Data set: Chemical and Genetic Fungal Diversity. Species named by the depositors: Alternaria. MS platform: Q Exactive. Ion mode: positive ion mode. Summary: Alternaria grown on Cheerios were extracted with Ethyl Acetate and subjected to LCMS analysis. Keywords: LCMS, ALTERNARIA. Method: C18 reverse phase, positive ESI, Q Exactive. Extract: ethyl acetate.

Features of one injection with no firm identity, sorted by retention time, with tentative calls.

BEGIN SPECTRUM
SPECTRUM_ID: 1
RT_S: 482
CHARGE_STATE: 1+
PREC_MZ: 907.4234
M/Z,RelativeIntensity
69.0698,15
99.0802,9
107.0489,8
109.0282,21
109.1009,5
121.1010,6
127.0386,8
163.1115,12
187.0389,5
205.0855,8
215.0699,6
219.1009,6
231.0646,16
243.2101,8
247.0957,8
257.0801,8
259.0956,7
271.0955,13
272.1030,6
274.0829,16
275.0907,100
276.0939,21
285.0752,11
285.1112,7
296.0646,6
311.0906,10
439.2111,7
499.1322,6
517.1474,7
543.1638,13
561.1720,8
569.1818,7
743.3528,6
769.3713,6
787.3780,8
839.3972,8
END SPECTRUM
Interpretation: Fragments with one fitting formula: 163.1115 C11H15O+, 109.0282 C6H5O2+, 69.0698 C5H9+.

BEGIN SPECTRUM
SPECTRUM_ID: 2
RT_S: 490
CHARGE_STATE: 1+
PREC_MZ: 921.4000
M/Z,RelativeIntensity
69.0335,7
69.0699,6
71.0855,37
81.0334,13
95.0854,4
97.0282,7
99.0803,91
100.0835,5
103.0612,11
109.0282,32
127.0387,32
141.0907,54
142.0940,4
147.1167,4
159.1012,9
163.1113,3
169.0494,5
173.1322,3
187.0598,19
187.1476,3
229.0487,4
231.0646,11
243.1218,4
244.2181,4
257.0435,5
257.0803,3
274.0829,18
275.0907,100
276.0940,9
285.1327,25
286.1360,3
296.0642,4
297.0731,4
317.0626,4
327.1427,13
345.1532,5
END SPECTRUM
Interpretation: Fragments with one fitting formula: 141.0907 C8H13O2+, 99.0803 C6H11O+, 71.0855 C5H11+.

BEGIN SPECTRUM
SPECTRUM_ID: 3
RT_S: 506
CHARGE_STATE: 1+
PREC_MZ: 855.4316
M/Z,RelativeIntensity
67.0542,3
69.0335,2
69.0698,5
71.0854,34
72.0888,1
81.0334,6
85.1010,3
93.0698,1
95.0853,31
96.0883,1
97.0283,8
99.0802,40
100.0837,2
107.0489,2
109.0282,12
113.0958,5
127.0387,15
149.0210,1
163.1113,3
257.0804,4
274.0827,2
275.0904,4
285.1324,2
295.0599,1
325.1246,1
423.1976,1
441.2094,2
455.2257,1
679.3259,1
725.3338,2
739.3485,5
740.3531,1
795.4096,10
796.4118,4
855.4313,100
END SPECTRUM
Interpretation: Mass differences fit C2H4O2 to 795.4096. Fragments with one fitting formula: 99.0802 C6H11O+, 95.0853 C7H11+, 71.0854 C5H11+.

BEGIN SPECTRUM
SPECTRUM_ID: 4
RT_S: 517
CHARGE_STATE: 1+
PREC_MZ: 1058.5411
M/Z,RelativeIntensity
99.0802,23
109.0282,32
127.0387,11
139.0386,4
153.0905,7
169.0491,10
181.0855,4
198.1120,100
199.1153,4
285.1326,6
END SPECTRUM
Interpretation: Fragments with one fitting formula: 127.0387 C6H7O3+, 109.0282 C6H5O2+, 99.0802 C6H11O+.

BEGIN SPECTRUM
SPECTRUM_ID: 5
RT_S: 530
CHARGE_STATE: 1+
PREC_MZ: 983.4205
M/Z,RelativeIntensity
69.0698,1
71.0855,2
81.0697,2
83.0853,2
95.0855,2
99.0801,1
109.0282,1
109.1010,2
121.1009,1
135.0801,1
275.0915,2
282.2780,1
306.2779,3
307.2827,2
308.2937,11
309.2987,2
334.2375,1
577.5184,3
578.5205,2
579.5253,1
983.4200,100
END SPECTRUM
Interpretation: Fragments with one fitting formula: 95.0855 C7H11+, 81.0697 C6H9+, 71.0855 C5H11+.

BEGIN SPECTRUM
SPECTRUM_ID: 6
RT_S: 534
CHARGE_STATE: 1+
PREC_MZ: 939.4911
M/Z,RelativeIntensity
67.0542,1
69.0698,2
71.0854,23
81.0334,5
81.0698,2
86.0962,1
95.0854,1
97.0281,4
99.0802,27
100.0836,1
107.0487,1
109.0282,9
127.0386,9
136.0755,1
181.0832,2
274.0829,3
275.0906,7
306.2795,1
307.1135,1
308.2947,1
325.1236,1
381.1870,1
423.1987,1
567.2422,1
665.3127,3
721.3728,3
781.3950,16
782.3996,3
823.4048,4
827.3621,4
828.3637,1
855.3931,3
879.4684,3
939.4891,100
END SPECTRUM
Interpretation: Mass differences fit C2H4O2 to 879.4684. Fragment formulas: 781.3950 C38H62NaO15+, 99.0802 C6H11O+, 71.0854 C5H11+. C46H76NaO18+; most likely C46H76O18 as [M+Na]+. No structure assigned.

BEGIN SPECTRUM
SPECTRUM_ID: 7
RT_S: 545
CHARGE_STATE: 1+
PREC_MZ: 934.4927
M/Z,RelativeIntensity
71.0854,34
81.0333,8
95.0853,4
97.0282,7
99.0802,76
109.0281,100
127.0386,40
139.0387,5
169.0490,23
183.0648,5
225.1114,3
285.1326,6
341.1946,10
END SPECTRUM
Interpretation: Fragments with one fitting formula: 127.0386 C6H7O3+, 109.0281 C6H5O2+, 99.0802 C6H11O+.

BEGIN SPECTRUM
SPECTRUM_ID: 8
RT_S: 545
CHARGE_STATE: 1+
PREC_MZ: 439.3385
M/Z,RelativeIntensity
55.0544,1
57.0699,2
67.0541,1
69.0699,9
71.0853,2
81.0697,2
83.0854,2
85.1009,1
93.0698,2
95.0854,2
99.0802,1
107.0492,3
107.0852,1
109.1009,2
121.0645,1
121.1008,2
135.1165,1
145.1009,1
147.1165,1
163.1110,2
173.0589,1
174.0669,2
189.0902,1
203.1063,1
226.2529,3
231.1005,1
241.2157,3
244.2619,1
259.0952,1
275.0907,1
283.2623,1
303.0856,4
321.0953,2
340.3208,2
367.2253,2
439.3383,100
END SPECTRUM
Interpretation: C24H48NaO5+; most likely C24H48O5 as [M+Na]+. No structure assigned. Class: Fatty Acyls. This ion alone may not settle the call.
